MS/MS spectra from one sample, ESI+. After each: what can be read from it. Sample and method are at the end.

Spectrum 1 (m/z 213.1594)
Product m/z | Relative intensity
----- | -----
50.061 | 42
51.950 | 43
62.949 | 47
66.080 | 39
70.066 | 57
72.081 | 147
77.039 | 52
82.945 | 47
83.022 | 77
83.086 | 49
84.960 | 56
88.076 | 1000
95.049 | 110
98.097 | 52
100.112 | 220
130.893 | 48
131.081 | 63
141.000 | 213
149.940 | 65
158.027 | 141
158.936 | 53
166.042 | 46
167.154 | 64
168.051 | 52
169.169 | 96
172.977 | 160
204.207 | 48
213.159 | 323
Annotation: Likely formula C11H20N2O2 ([M+H]+, ion C11H21N2O2+). RT 8 s.
Fragment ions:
- 213.159 C11H21N2O2+ precursor
- 169.169 C10H21N2+ (loss of CO2)
- 167.154 C10H19N2+ (loss of CH2O2)
- 131.081 C5H11N2O2+ (loss of C6H10)
- 100.112 C6H14N+ (loss of C5H7NO2)
- 98.097 C6H12N+ (loss of C5H9NO2)
- 95.049 C6H7O+ (loss of C5H14N2O)
- 88.076 C4H10NO+ (loss of C7H11NO)
- 83.086 C6H11+ (loss of C5H10N2O2)
- 77.039 C6H5+ (loss of C5H16N2O2)
- 72.081 C4H10N+ (loss of C7H11NO2)
- 70.066 C4H8N+ (loss of C7H13NO2)

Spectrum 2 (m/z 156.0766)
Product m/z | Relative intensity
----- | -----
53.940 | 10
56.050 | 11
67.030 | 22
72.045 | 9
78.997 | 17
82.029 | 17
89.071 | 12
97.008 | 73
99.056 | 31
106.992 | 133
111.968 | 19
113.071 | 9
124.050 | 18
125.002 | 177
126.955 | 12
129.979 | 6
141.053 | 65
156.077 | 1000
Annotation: Likely formula C6H9N3O2 ([M+H]+, ion C6H10N3O2+). RT 45 s.

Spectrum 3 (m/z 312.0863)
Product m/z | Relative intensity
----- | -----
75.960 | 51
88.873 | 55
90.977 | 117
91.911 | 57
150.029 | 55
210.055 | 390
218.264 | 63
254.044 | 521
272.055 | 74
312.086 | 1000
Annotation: Best ion formula, uncertain: C17H14NO5+. RT 107 s.
Fragment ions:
- 312.086 C17H14NO5+ precursor
- 272.055 C14H10NO5+ (loss of C3H4)
- 254.044 C14H8NO4+ (loss of C3H6O)
- 210.055 C13H8NO2+ (loss of C4H6O3)
Structure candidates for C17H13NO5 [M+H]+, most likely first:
- CC1(C)OC(=O)C(=Cc2cc3[nH]c4ccccc4c3o2)C(=O)O1 (in silico): 0.13
- not listed: 0.87

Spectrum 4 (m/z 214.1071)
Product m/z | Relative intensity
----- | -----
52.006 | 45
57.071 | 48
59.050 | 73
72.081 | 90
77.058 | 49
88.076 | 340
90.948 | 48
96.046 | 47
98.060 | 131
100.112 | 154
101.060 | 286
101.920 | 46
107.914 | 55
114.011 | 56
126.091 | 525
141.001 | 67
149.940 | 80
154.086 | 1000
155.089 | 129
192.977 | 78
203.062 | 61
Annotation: Likely formula C10H15NO4 ([M+H]+, ion C10H16NO4+). RT 119 s.
Fragment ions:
- 154.086 C8H12NO2+ (loss of C2H4O2)
- 126.091 C7H12NO+ (loss of C3H4O3)
- 101.060 C5H9O2+ (loss of C5H7NO2)
- 100.112 C6H14N+ (loss of C4H2O4)
- 98.060 C5H8NO+ (loss of C5H8O3)
- 88.076 C4H10NO+ (loss of C6H6O3)
- 72.081 C4H10N+ (loss of C6H6O4)
- 59.050 C3H7O+ (loss of C7H9NO3)
- 57.071 C4H9+ (loss of C6H7NO4)

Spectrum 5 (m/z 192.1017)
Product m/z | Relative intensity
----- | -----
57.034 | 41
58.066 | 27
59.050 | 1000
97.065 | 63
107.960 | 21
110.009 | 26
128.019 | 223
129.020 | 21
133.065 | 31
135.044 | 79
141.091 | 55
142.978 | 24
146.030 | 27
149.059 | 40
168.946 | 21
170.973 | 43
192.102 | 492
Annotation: Best ion formula, uncertain: C11H14NO2+. This scan alone may not settle the call. RT 135 s.
Fragment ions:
- 192.102 C11H14NO2+ precursor
- 135.044 C8H7O2+ (loss of C3H7N)
- 97.065 C6H9O+ (loss of C5H5NO)
- 59.050 C3H7O+ (loss of C8H7NO)
- 57.034 C3H5O+ (loss of C8H9NO)

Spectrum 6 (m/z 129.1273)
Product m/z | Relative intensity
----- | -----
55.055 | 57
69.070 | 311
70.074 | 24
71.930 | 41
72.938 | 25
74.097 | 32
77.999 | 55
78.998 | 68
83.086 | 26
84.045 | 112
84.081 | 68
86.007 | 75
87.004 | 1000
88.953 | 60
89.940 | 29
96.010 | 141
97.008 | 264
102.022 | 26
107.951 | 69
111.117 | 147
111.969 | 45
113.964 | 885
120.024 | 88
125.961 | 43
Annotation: Likely formula C8H16O ([M+H]+, ion C8H17O+). Much of the strong signal is not assigned to this ion. RT 138 s.

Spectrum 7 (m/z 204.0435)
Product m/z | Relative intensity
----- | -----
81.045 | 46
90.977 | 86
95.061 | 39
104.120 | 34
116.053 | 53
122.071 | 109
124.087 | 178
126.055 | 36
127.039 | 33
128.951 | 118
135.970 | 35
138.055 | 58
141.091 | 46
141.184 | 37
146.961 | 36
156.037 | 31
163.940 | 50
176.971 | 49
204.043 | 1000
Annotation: Best ion formula, uncertain: C6H10N3O3S+. The call may need more than this one scan. RT 146 s.

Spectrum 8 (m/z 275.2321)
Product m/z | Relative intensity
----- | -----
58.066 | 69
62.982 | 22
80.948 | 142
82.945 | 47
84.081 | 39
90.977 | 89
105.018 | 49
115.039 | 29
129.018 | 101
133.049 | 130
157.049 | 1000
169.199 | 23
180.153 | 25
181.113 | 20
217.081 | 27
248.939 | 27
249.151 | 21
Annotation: Best ion formula, uncertain: C14H31N2O3+. This ion alone may not settle the call. Much of the strong signal is not assigned to this ion. RT 213 s.

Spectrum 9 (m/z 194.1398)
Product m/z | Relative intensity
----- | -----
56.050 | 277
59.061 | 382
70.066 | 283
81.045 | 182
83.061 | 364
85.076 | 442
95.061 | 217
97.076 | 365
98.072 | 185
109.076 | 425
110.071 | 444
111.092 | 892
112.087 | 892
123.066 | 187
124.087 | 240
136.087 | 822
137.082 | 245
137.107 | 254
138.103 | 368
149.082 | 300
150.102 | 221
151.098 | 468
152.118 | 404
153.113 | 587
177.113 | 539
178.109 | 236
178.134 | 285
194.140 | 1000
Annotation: Composition C9H16N5+; not identified further. This scan alone may not settle the call. RT 461 s.
Fragment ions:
- 194.140 C9H16N5+ precursor
- 178.109 C8H12N5+ (loss of CH4)
- 153.113 C7H13N4+ (loss of C2H3N)
- 152.118 C8H14N3+ (loss of CH2N2)
- 151.098 C7H11N4+ (loss of C2H5N)
- 150.102 C8H12N3+ (loss of CH4N2)
- 149.082 C7H9N4+ (loss of C2H7N)
- 138.103 C7H12N3+ (loss of C2H4N2)
- 137.107 C8H13N2+ (loss of CH3N3)
- 137.082 C6H9N4+ (loss of C3H7N)
- 136.087 C7H10N3+ (loss of C2H6N2)
- 124.087 C6H10N3+ (loss of C3H6N2)
- 123.066 C5H7N4+ (loss of C4H9N)
- 112.087 C5H10N3+ (loss of C4H6N2)
- 111.092 C6H11N2+ (loss of C3H5N3)
- 110.071 C5H8N3+ (loss of C4H8N2)
- 109.076 C6H9N2+ (loss of C3H7N3)
- 98.072 C4H8N3+ (loss of C5H8N2)
- 97.076 C5H9N2+ (loss of C4H7N3)
- 95.061 C5H7N2+ (loss of C4H9N3)
- 85.076 C4H9N2+ (loss of C5H7N3)
- 83.061 C4H7N2+ (loss of C5H9N3)
- 81.045 C4H5N2+ (loss of C5H11N3)
- 70.066 C4H8N+ (loss of C5H8N4)
- 59.061 C2H7N2+ (loss of C7H9N3)
- 56.050 C3H6N+ (loss of C6H10N4)

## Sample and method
MS platform: Q Exactive
Run type: pooled QC
Project: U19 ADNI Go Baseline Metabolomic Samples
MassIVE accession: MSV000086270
